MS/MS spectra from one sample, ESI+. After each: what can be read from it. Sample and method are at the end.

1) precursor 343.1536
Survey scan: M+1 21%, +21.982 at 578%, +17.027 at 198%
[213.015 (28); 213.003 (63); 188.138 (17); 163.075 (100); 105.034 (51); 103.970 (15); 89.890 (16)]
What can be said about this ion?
Tentatively Di(propylene glycol) dibenzoate, CC(COCC(C)OC(=O)c1ccccc1)OC(=O)c1ccccc1 (C20H22O5, [M+H]+). Retention 28.5 min. Energy setting: 30.
Peaks:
  163.075 = C10H11O2+ loss of C10H12O3
  105.034 = C7H5O+
Ranked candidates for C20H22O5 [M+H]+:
  Di(propylene glycol) dibenzoate, CC(COCC(C)OC(=O)c1ccccc1)OC(=O)c1ccccc1, p=51%
  2-(2-benzoyloxypropoxy)propyl benzoate, CC(COC(=O)c1ccccc1)OCC(C)OC(=O)c1ccccc1, p=25%
  3-(3-benzoyloxypropoxy)propyl benzoate, O=C(OCCCOCCCOC(=O)c1ccccc1)c1ccccc1, p=9%
  3-(2-benzoyloxypropoxy)propyl benzoate, CC(COCCCOC(=O)c1ccccc1)OC(=O)c1ccccc1, p=4%
  none of these, p=11%

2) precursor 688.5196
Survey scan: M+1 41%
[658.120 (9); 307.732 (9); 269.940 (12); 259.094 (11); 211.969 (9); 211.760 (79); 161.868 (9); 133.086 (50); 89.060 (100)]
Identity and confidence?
Tentative composition C34H74NO12+. Retention 28.6 min. Energy setting: 30.
Peaks:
  133.086 = C6H13O3+
  89.060 = C4H9O2+
Ranked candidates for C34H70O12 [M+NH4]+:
  CCCCCCCCCCCCOCCOCCOCCOCCOCCOCCOCCOCCOCCOCCOCCO, p=16%
  CCCCCCCOCCOCCOCCOCCOCCOCCOCCOCCOCCOCCOCCOCCCCC, p=5%
  CCCCCCOCCOCCOCCOCCOCCOCCOCCOCCOCCOCCOCCOCCCCCC, p=5%
  CCCCCCCCCOCCOCCOCCOCCOCCOCCOCCOCCOCCOCCOCCOCCC, p=4%
  CCCCCCCCOCCOCCOCCOCCOCCOCCOCCOCCOCCOCCOCCOCCCC, p=4%
  none of these, p=66%

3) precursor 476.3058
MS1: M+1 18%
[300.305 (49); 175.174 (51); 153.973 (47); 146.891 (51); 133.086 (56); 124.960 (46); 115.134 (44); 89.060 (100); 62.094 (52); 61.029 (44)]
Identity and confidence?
Likely decaethylene glycol, OCCOCCOCCOCCOCCOCCOCCOCCOCCOCCO (C20H42O11, [M+NH4]+). Retention 28.6 min. Energy setting: 30.

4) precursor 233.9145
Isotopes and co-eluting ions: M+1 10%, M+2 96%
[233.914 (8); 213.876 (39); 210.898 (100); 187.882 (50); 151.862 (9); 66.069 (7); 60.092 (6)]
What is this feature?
Likely inorganic or metal-containing ion. Retention 28.6 min. Energy setting: 30.

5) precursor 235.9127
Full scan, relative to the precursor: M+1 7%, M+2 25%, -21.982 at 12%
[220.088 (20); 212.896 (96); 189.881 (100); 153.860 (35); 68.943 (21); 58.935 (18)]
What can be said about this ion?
Likely inorganic or metal-containing ion. Retention 28.6 min. Energy setting: 30.

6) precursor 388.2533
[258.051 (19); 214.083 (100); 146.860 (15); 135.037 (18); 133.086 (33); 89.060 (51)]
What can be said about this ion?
Tentative composition C16H38NO9+. Some main peaks are unassigned, so the spectrum may be mixed. The spectrum may be mixed. Retention 28.6 min. Energy setting: 30.

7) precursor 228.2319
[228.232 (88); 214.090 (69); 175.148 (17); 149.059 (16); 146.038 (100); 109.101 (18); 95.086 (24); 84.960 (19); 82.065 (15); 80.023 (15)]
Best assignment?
Tentative composition C14H30NO+. This spectrum alone may not be enough to confirm it. Some main peaks are unassigned, so the spectrum may be mixed. The spectrum may be mixed. Retention 28.6 min. Energy setting: 30.

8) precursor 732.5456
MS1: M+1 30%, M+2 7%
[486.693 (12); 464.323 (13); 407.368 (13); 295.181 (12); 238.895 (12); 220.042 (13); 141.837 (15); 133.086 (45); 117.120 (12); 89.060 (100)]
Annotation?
C36H78NO13+; most likely C36H74O13 as [M+NH4]+. No structure assigned. Retention 28.6 min. Energy setting: 30.
Peaks:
  133.086 = C6H13O3+
  89.060 = C4H9O2+
Ranked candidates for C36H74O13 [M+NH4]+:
  CCCCCCCCCCCCOCCOCCOCCOCCOCCOCCOCCOCCOCCOCCOCCOCCO, p=35%
  none of these, p=65%

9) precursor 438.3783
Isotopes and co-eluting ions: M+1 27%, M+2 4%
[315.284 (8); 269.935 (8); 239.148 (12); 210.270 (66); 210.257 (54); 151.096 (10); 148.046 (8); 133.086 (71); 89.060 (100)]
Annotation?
Tentative composition C23H52NO6+. Likely class: Organooxygen compounds. Retention 28.6 min. Energy setting: 30.
Peaks:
  151.096 = C6H15O4+
Ranked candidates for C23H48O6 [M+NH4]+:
  2-[2-[2-[2-(2-tridecoxyethoxy)ethoxy]ethoxy]ethoxy]ethanol, CCCCCCCCCCCCCOCCOCCOCCOCCOCCO, p=11%
  none of these, p=89%

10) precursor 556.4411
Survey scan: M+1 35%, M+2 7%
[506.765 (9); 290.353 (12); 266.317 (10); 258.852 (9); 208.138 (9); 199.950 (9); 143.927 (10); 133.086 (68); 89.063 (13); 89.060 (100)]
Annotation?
C28H62NO9+; most likely C28H58O9 as [M+NH4]+. No structure assigned. Likely class: Organooxygen compounds. Retention 28.6 min. Energy setting: 30.
Peaks:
  133.086 = C6H13O3+
  89.060 = C4H9O2+
Ranked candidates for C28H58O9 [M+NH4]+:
  Octaethylene glycol monododecyl ether, CCCCCCCCCCCCOCCOCCOCCOCCOCCOCCOCCOCCO, p=46%
  CCCCCCOCCOCCOCCOCCOCCOCCOCCOCCOCCCCCC, p=11%
  CCCCCCCOCCOCCOCCOCCOCCOCCOCCOCCOCCCCC, p=10%
  none of these, p=33%

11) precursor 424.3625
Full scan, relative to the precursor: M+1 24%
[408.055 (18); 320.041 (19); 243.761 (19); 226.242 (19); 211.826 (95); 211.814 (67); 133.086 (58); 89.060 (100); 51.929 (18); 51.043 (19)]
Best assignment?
Composition C22H50NO6+; not identified further. This scan alone may not settle the call. Some main peaks are unassigned, so the spectrum may be mixed. Retention 28.6 min. Energy setting: 30.

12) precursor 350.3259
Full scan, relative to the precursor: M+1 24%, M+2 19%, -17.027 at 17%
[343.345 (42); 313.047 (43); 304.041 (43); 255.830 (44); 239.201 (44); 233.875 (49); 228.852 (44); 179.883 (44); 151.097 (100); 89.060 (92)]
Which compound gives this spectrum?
[M+NH4]+ of C19H40O4; probably 2-[2-(2-tridecoxyethoxy)ethoxy]ethanol, CCCCCCCCCCCCCOCCOCCOCCO or a near isomer. Some main peaks are unassigned, so the spectrum may be mixed. Retention 28.6 min. Energy setting: 30.

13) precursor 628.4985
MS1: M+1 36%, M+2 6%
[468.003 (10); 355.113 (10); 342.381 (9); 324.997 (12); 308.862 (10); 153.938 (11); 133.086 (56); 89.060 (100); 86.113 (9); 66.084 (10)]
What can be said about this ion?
C32H70NO10+; most likely C32H66O10 as [M+NH4]+. No structure assigned. Retention 28.6 min. Energy setting: 30.
Peaks:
  133.086 = C6H13O3+
  89.060 = C4H9O2+
Ranked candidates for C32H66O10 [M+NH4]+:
  CCCCCCCCCCCCCCOCCOCCOCCOCCOCCOCCOCCOCCOCCO, p=38%
  CCCCCCCCOCCOCCOCCOCCOCCOCCOCCOCCOCCOCCCCCC, p=7%
  CCCCCCCOCCOCCOCCOCCOCCOCCOCCOCCOCCOCCCCCCC, p=6%
  CCCCCCCCCCCCOCCCCOCCOCCOCCOCCOCCOCCOCCOCCO, p=4%
  none of these, p=45%

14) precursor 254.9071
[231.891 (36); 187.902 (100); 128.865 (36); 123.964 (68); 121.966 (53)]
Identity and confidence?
Likely inorganic or metal-containing ion. Retention 28.6 min. Energy setting: 30.

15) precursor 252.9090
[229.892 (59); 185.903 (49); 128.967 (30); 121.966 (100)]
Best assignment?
Likely inorganic or metal-containing ion. Retention 28.6 min. Energy setting: 30.

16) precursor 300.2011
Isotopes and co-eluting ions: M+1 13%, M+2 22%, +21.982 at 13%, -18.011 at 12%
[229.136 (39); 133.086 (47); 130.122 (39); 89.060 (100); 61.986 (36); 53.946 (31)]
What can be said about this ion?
Tentative composition C12H30NO7+. Retention 28.6 min. Energy setting: 30.
Peaks:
  133.086 = C6H13O3+ loss of C6H17NO4
  89.060 = C4H9O2+

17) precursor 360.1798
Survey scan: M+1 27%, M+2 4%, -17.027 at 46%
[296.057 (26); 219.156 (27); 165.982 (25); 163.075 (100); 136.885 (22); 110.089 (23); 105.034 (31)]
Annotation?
Tentative composition C20H26NO5+. Retention 28.6 min. Energy setting: 30.
Peaks:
  163.075 = C10H11O2+ loss of C10H15NO3
  105.034 = C7H5O+
Ranked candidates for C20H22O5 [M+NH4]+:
  Di(propylene glycol) dibenzoate, CC(COCC(C)OC(=O)c1ccccc1)OC(=O)c1ccccc1, p=50%
  none of these, p=50%

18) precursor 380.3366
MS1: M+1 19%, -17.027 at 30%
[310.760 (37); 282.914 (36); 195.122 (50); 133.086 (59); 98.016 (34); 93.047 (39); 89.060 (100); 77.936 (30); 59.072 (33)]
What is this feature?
Tentative composition C20H46NO5+. Retention 28.6 min. Energy setting: 30.
Peaks:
  195.122 = C8H19O5+ loss of C12H27N

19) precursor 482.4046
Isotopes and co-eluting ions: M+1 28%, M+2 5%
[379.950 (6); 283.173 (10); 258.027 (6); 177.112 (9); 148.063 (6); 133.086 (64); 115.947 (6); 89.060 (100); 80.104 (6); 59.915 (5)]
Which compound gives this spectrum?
C25H56NO7+; most likely C25H52O7 as [M+NH4]+. No structure assigned. Likely class: Organooxygen compounds. This scan alone may not settle the call. Retention 28.6 min. Energy setting: 30.
Ranked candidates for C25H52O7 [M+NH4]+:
  CCCCCCCCCCCCCOCCOCCOCCOCCOCCOCCO, p=22%
  CCCCCCCCCCCC(C)OCCOCCOCCOCCOCCOCCO (in silico), p=6%
  none of these, p=72%

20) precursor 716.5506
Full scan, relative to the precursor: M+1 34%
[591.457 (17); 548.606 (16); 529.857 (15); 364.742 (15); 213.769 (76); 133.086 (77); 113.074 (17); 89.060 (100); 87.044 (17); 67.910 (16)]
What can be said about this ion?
Tentative composition C36H78NO12+. Retention 28.6 min. Energy setting: 30.
Peaks:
  133.086 = C6H13O3+
  89.060 = C4H9O2+
  87.044 = C4H7O2+

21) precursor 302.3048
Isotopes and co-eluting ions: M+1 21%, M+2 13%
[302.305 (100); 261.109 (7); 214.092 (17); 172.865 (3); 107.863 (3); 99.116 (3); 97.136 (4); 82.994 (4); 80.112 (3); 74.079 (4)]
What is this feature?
Tentative composition C18H40NO2+. Retention 28.6 min. Energy setting: 30.

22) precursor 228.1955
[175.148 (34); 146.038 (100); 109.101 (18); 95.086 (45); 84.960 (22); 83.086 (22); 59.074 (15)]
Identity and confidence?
Composition C13H26NO2+; not identified further. The spectrum may be mixed. Retention 28.6 min. Energy setting: 30.

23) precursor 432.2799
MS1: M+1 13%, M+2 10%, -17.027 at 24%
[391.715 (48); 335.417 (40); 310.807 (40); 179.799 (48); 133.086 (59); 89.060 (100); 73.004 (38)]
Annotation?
Tentative composition C18H42NO10+. Some main peaks are unassigned, so the spectrum may be mixed. Retention 28.6 min. Energy setting: 30.

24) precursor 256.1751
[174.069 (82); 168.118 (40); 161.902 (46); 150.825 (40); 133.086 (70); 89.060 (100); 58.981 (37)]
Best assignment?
Tentatively pentaethylene glycol, OCCOCCOCCOCCOCCO (C10H22O6, [M+NH4]+). The spectrum may be mixed. Retention 28.6 min. Energy setting: 30.

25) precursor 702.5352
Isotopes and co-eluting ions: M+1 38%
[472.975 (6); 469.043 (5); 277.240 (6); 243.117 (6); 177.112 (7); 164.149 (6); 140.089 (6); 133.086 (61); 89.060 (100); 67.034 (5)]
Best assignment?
Tentatively CCCCCCCCCCCCCOCCOCCOCCOCCOCCOCCOCCOCCOCCOCCOCCO or a related isomer (C35H72O12, [M+NH4]+). Likely class: Organooxygen compounds. Retention 28.6 min. Energy setting: 30.
Peaks:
  243.117 = C19H15+
  177.112 = C8H17O4+
  133.086 = C6H13O3+
  89.060 = C4H9O2+
Ranked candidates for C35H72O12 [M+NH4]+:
  CCCCCCCCCCCCCOCCOCCOCCOCCOCCOCCOCCOCCOCCOCCOCCO, p=27%
  CC(C)CCCCCCCCCCOCCOCCOCCOCCOCCOCCOCCOCCOCCOCCOCCO, p=4%
  none of these, p=69%

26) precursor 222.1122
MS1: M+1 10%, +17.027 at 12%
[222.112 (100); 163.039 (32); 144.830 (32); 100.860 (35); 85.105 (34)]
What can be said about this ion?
Tentative composition C12H16NO3+. Retention 28.6 min. Energy setting: 30.

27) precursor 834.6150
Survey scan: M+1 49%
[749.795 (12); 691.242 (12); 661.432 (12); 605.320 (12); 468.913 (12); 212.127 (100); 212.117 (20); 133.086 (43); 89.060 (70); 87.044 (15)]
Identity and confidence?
By mass alone: 133.086 C6H13O3+, 89.060 C4H9O2+, 87.044 C4H7O2+. Possible markers: 133.086 (polyethylene glycol unit), 89.060 (polyethylene glycol unit). Retention 28.6 min. Energy setting: 30.

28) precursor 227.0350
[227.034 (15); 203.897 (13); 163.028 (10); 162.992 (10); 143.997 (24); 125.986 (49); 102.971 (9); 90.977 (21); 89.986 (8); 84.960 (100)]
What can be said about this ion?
Likely inorganic or metal-containing ion. The spectrum may be mixed. Retention 28.6 min. Energy setting: 30.

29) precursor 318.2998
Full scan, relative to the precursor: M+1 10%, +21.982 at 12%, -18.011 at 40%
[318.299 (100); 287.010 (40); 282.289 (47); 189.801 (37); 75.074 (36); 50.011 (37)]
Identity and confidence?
Tentative composition C18H40NO3+. This scan alone may not settle the call. Some main peaks are unassigned, so the spectrum may be mixed. Retention 28.6 min. Energy setting: 30.

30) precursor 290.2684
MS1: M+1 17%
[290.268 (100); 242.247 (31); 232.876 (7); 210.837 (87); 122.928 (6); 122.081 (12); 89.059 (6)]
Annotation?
Tentative composition C16H36NO3+. Retention 28.7 min. Energy setting: 30.

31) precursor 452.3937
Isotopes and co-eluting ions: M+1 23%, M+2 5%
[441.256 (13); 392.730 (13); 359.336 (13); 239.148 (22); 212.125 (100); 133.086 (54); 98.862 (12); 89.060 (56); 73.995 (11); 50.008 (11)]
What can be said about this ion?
Composition C24H54NO6+; not identified further. This scan alone may not settle the call. Some main peaks are unassigned, so the spectrum may be mixed. Retention 28.7 min. Energy setting: 30.

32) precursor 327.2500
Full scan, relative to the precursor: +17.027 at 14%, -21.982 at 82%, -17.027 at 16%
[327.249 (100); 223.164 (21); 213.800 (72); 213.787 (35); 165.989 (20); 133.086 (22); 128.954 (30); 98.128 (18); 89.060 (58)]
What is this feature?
By mass alone: 133.086 C6H13O3+, 89.060 C4H9O2+. Possible markers: 133.086 (polyethylene glycol unit), 89.060 (polyethylene glycol unit). Retention 28.7 min. Energy setting: 30.

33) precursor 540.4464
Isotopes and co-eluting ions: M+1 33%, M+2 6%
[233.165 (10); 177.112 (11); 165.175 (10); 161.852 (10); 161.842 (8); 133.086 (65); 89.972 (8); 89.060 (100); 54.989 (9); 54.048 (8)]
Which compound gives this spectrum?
Tentatively CCCCCCCCCCCCCCOCCOCCOCCOCCOCCOCCOCCO or a related isomer (C28H58O8, [M+NH4]+). Likely class: Organooxygen compounds. Retention 28.7 min. Energy setting: 30.
Ranked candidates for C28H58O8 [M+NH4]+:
  CCCCCCCCCCCCCCOCCOCCOCCOCCOCCOCCOCCO, p=34%
  none of these, p=66%

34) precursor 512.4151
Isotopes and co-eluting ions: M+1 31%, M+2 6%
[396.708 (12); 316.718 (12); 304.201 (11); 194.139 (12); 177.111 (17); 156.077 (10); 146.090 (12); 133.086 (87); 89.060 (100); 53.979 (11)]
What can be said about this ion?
C26H58NO8+; most likely C26H54O8 as [M+NH4]+. No structure assigned. This scan alone may not settle the call. Retention 28.7 min. Energy setting: 30.
Peaks:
  194.139 = C8H20NO4+
  177.111 = C8H17O4+
  133.086 = C6H13O3+
  89.060 = C4H9O2+
Ranked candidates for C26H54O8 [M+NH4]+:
  Dodecylheptaglycol, CCCCCCCCCCCCOCCOCCOCCOCCOCCOCCOCCO, p=40%
  none of these, p=60%

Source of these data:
Acquired on: Thermo Q Exactive HF-X Orbitrap
Study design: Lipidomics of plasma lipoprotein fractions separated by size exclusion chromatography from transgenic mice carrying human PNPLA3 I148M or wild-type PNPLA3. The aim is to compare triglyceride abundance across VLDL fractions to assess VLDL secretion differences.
Sample metadata: run type: pooled QC; method: reversed phase C30, polarity switching; material: Blood (plasma); chromatography: Reversed phase; Thermo Accucore C30 (150 x 2.1 mm, 2.6 µm); sample source: Plasma VLDL Fraction
Project: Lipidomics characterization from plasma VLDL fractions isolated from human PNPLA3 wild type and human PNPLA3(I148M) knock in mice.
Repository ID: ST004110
